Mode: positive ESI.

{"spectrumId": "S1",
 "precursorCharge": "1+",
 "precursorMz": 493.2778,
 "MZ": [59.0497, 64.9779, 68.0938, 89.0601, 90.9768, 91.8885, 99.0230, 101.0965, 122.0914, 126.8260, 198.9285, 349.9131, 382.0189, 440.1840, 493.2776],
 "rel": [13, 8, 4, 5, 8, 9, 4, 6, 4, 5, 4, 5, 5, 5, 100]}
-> The ion is C25H42NaO8+. This ion alone may not settle the call. Elutes at 6.0 min.

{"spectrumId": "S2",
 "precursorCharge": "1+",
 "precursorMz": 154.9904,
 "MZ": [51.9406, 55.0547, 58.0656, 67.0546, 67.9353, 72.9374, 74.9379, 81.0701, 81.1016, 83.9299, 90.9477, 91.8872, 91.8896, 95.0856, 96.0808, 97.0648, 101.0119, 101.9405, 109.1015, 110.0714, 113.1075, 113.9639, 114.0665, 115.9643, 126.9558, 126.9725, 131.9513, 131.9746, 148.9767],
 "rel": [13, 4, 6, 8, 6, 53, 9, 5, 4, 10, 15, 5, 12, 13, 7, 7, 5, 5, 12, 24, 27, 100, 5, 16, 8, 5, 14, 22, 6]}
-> Probably not a sample metabolite as such: iron adduct ion, FeC4H7N2O+. Elutes at 6.1 min.

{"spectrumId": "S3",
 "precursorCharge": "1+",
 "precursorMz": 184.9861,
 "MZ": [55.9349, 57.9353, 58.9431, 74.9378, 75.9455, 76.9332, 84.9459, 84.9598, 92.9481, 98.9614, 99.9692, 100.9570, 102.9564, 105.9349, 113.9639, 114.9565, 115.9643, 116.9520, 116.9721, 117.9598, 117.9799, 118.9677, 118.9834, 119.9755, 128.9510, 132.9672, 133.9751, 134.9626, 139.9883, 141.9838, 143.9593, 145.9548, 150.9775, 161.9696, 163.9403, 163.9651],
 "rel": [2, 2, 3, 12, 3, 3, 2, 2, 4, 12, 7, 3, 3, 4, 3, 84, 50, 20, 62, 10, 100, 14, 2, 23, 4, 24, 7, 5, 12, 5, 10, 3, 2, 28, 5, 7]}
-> Reads as inorganic or metal-containing ion. Elutes at 6.0 min.

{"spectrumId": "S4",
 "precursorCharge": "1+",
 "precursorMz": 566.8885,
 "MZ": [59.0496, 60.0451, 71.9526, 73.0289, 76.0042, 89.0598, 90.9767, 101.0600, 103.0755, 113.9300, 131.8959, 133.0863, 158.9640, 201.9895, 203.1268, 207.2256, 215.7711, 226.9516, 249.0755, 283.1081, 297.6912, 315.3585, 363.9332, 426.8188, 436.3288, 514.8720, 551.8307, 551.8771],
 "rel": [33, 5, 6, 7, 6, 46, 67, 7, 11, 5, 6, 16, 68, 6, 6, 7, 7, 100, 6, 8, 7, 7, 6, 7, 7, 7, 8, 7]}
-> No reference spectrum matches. Formula: undetermined. Fragments with one fitting formula: 133.0863 C6H13O3+, 103.0755 C5H11O2+, 101.0600 C5H9O2+, 89.0598 C4H9O2+, 73.0289 C3H5O2+, 59.0496 C3H7O+. Possible markers: 133.0863 (polyethylene glycol unit), 89.0598 (polyethylene glycol unit). Elutes at 6.1 min.

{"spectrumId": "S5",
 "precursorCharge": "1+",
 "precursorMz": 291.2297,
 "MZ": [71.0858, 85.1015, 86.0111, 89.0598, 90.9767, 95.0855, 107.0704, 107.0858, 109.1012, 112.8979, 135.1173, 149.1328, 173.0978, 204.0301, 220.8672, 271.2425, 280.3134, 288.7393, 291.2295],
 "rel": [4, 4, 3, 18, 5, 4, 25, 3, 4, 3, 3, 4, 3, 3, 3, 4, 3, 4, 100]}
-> The ion is C17H32NaO2+. This ion alone may not settle the call. Elutes at 6.0 min.

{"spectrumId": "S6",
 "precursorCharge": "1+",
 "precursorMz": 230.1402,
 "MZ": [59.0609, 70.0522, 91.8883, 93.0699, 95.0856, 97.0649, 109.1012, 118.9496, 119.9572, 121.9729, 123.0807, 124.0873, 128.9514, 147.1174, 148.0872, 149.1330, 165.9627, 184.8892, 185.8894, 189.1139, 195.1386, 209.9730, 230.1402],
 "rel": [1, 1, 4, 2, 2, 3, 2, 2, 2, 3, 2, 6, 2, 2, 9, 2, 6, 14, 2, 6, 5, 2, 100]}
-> Ion formula probably C12H16N5+. A better scan would help confirm this. Elutes at 6.2 min.

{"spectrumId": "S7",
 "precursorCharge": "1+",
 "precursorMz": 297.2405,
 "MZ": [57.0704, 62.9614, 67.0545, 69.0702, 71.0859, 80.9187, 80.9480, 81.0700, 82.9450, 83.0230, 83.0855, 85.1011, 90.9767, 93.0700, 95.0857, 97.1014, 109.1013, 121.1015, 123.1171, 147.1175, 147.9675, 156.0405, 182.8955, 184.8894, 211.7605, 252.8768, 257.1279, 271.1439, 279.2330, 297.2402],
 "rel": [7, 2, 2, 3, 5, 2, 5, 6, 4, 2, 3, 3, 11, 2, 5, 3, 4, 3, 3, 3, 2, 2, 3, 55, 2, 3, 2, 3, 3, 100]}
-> The ion is C16H34NaO3+. This ion alone may not settle the call. Elutes at 6.1 min.

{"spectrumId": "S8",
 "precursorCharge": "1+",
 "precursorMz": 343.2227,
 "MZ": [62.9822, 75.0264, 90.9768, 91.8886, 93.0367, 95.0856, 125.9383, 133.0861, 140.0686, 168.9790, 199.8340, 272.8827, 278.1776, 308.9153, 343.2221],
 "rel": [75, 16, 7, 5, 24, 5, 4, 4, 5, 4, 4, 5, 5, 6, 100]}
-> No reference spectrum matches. Formula: undetermined. Fragments with one fitting formula: 133.0861 C6H13O3+, 95.0856 C7H11+. Elutes at 6.2 min.

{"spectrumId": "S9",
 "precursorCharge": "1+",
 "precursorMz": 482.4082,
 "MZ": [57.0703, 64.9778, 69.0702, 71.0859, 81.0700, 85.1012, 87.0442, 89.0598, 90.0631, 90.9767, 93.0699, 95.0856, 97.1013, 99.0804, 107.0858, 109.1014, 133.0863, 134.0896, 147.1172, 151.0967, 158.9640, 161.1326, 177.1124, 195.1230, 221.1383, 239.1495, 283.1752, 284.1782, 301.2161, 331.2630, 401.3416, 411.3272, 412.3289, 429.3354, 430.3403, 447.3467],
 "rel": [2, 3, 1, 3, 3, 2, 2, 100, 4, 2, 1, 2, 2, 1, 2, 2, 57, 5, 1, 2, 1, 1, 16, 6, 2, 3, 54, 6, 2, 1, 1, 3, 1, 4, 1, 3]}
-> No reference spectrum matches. Formula: undetermined. Fragments with one fitting formula: 133.0863 C6H13O3+, 89.0598 C4H9O2+. Possible markers: 133.0863 (polyethylene glycol unit), 89.0598 (polyethylene glycol unit). Elutes at 6.2 min.

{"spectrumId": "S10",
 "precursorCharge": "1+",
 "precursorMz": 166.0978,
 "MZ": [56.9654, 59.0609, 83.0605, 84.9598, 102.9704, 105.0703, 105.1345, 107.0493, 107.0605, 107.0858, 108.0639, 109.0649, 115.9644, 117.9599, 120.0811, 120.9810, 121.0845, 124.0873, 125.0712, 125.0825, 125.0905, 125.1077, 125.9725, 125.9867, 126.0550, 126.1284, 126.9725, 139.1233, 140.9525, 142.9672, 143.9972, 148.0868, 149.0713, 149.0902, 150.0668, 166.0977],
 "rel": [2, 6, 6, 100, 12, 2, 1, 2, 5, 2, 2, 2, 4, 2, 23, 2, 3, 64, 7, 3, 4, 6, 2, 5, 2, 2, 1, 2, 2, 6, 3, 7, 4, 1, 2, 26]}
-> C8H12N3O+; most likely C8H11N3O as [M+H]+. No structure assigned. Elutes at 6.0 min.

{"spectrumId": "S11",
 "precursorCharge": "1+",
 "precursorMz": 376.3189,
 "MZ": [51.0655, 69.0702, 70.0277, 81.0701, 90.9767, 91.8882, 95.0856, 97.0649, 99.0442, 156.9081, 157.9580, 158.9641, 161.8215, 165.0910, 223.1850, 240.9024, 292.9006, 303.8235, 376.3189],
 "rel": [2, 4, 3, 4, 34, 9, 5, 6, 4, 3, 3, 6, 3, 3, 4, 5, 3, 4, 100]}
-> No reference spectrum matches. Formula: undetermined. Fragments with one fitting formula: 99.0442 C5H7O2+, 97.0649 C6H9O+, 95.0856 C7H11+, 81.0701 C6H9+, 69.0702 C5H9+. Elutes at 6.2 min.

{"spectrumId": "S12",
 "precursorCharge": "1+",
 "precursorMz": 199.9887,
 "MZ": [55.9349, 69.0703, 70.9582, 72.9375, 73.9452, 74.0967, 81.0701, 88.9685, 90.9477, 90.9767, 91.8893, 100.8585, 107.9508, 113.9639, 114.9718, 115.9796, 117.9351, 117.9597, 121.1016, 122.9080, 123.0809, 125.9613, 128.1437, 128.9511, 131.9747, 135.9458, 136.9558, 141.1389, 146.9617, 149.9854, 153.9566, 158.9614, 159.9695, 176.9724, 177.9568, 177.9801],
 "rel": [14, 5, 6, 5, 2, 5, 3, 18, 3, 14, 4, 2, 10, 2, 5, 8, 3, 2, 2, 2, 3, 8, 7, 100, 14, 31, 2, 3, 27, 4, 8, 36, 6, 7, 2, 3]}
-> Reads as inorganic or metal-containing ion. Elutes at 6.0 min.

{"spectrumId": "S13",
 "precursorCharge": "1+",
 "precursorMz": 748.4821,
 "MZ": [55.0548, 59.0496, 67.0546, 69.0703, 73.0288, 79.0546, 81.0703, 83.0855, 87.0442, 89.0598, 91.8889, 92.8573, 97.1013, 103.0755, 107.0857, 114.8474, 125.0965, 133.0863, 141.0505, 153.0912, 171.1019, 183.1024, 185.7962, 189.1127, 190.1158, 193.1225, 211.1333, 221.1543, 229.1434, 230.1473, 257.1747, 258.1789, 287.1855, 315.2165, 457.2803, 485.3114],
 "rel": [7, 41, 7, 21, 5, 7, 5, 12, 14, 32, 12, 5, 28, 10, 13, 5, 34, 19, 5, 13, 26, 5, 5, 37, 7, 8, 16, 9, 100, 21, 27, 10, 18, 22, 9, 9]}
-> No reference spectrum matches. Formula: undetermined. Fragments with one fitting formula: 171.1019 C9H15O3+, 153.0912 C9H13O2+, 133.0863 C6H13O3+, 125.0965 C8H13O+, 107.0857 C8H11+, 103.0755 C5H11O2+, 97.1013 C7H13+, 89.0598 C4H9O2+, 87.0442 C4H7O2+, 83.0855 C6H11+, 81.0703 C6H9+, 79.0546 C6H7+, 73.0288 C3H5O2+, 69.0703 C5H9+, 67.0546 C5H7+, 59.0496 C3H7O+, 55.0548 C4H7+. Possible markers: 133.0863 (polyethylene glycol unit), 89.0598 (polyethylene glycol unit). Elutes at 6.0 min.

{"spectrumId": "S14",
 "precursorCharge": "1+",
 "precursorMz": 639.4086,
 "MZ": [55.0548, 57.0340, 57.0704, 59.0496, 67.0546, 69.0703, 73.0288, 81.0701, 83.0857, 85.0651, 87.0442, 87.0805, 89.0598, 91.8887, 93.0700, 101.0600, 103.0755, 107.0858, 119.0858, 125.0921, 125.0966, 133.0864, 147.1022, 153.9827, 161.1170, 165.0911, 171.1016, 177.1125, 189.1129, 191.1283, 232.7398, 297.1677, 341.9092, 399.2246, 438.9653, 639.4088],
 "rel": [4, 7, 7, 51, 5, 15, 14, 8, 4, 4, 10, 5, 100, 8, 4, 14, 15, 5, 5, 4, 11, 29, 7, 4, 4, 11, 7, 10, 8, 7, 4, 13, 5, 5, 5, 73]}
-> Ion formula probably C33H60NaO10+. Elutes at 6.1 min.
Peak formulas, by exact mass: m/z 55.0548 C4H7+; m/z 57.0340 C3H5O+; m/z 57.0704 C4H9+; m/z 59.0496 C3H7O+; m/z 67.0546 C5H7+; m/z 69.0703 C5H9+; m/z 73.0288 C3H5O2+; m/z 81.0701 C6H9+; m/z 83.0857 C6H11+; m/z 85.0651 C5H9O+; m/z 87.0442 C4H7O2+; m/z 87.0805 C5H11O+; m/z 89.0598 C4H9O2+; m/z 93.0700 C7H9+; m/z 101.0600 C5H9O2+; m/z 103.0755 C5H11O2+; m/z 107.0858 C8H11+; m/z 119.0858 C9H11+; m/z 125.0966 C8H13O+; m/z 133.0864 C6H13O3+; m/z 147.1022 C7H15O3+; m/z 161.1170 C8H17O3+; m/z 165.0911 C10H13O2+; m/z 171.1016 C9H15O3+; m/z 177.1125 C8H17O4+; m/z 189.1129 C9H17O4+; m/z 191.1283 C9H19O4+; m/z 297.1677 C14H26NaO5+; m/z 639.4088 C33H60NaO10+ precursor

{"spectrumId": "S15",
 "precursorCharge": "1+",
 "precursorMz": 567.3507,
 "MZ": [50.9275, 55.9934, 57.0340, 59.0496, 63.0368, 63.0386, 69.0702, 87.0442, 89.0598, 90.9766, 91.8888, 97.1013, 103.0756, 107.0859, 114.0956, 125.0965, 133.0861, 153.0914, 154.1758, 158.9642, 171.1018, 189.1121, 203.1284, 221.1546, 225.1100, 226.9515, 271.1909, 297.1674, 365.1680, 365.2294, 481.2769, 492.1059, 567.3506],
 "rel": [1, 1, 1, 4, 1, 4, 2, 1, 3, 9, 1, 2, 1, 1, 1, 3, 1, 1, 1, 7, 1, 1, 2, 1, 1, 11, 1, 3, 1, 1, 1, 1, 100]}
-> Ion formula probably C29H52NaO9+. Elutes at 6.1 min.

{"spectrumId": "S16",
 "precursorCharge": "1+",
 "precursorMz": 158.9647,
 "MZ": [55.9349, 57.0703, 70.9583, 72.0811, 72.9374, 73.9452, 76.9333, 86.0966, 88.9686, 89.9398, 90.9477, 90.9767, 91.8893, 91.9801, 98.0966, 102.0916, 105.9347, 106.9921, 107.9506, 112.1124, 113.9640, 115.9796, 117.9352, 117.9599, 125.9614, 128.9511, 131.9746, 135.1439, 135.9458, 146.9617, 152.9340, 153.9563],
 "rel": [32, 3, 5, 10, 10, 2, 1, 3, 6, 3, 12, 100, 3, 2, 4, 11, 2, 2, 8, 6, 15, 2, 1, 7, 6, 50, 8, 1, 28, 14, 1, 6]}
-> Reads as inorganic or metal-containing ion. Elutes at 6.0 min.

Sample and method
Sample origin: Homo sapiens
Mass spectrometer: Q Exactive
Study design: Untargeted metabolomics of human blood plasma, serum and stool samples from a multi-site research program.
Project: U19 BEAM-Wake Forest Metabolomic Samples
